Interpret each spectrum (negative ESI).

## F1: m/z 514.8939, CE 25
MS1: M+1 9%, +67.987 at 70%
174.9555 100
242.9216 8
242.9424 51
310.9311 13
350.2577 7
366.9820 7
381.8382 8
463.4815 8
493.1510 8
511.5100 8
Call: Likely inorganic or metal-containing ion. (p = 0.80). Elutes at 4.1 min.

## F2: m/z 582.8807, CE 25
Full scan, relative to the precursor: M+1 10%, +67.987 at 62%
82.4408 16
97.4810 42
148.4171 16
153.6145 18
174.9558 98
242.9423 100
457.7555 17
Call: Likely inorganic or metal-containing ion. A better scan would help confirm this. (p = 0.78). Elutes at 4.1 min.

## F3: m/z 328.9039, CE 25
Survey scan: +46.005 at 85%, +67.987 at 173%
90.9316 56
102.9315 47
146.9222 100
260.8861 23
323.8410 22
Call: Likely inorganic or metal-containing ion. (p = 0.80). Elutes at 4.1 min.

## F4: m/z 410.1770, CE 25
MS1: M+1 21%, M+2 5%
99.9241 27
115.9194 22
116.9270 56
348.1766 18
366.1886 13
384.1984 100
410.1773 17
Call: Reads as iron adduct ion (FeC17H37NO4Cl-). (p = 0.70). Elutes at 4.1 min.

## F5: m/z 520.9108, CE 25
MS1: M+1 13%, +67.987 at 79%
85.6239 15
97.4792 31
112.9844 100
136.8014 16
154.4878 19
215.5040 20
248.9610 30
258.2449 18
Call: Likely inorganic or metal-containing ion. A better scan would help confirm this. (p = 0.78). Elutes at 4.1 min.

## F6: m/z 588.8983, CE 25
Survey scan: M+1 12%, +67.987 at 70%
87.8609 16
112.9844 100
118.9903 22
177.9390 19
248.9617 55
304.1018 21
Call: Likely inorganic or metal-containing ion. (p = 0.65). Elutes at 4.1 min.

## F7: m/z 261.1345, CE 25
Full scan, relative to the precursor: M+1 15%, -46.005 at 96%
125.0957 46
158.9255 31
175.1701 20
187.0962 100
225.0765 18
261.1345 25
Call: Tentative composition C12H21O6-. A better scan would help confirm this. Elutes at 4.0 min.

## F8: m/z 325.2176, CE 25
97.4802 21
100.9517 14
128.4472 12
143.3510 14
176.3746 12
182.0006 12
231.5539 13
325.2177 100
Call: Composition C22H29O2-; not identified further. A better scan would help confirm this. Elutes at 4.1 min.

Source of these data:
Source: Homo sapiens
MS platform: Thermo Q Exactive Orbitrap
Run details: a blank or control run
This injection: material: renal cancer cells; genotype: control shRNA (shNC); strain: RCC4; method: negative ion mode; extract: methanol-chloroform lipid extraction; medium: DMEM with 10% fetal bovine serum
Study: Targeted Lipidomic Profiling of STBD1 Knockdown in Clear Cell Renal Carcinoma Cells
